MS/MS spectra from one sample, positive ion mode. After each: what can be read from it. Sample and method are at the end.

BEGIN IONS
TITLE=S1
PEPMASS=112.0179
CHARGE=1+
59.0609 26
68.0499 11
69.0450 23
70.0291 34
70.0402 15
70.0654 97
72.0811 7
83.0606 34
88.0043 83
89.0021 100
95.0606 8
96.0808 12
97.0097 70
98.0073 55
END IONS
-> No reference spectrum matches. Formula: undetermined. Eluted at 585 s.

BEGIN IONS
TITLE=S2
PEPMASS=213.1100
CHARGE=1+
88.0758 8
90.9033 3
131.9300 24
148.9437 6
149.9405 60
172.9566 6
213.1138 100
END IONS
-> Likely inorganic or metal-containing ion. Eluted at 609 s.

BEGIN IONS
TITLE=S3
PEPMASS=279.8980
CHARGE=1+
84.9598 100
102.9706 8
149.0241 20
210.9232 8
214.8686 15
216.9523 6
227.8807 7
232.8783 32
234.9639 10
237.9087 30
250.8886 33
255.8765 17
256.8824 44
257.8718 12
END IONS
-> Likely inorganic or metal-containing ion. Eluted at 622 s.

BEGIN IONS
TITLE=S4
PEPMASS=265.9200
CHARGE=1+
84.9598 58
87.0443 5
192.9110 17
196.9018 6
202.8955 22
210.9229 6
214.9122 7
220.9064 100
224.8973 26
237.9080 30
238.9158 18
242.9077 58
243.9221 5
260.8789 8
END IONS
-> Likely inorganic or metal-containing ion. Eluted at 623 s.

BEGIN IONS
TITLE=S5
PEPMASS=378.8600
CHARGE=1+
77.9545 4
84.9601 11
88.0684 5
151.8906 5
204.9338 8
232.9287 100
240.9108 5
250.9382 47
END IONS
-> Likely inorganic or metal-containing ion. Eluted at 624 s.

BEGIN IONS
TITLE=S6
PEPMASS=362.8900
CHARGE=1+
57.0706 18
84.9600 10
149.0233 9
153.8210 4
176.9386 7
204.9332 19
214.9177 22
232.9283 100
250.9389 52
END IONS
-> Likely inorganic or metal-containing ion. Eluted at 625 s.

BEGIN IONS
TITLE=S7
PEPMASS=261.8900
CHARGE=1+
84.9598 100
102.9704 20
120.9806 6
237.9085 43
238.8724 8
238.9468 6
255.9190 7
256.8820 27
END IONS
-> Likely inorganic or metal-containing ion. Eluted at 629 s.

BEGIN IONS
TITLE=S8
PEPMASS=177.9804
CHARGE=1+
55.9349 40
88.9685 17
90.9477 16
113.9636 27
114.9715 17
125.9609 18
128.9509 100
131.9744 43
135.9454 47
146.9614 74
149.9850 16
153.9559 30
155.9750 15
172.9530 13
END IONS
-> Likely inorganic or metal-containing ion. Eluted at 652 s.

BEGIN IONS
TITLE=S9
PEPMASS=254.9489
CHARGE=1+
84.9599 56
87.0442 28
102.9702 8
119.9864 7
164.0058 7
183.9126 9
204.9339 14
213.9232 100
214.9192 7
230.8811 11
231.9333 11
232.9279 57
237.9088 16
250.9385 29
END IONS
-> Likely inorganic or metal-containing ion. Eluted at 669 s.

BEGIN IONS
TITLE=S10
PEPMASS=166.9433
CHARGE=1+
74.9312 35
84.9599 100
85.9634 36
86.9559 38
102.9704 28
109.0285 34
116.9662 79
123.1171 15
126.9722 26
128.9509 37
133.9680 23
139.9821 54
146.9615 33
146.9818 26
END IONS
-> Likely inorganic or metal-containing ion. Eluted at 709 s.

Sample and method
Instrument: Q Exactive
Method: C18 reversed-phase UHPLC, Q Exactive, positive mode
Run type: blank
Title: EMP 500 Metabolomics
Keywords: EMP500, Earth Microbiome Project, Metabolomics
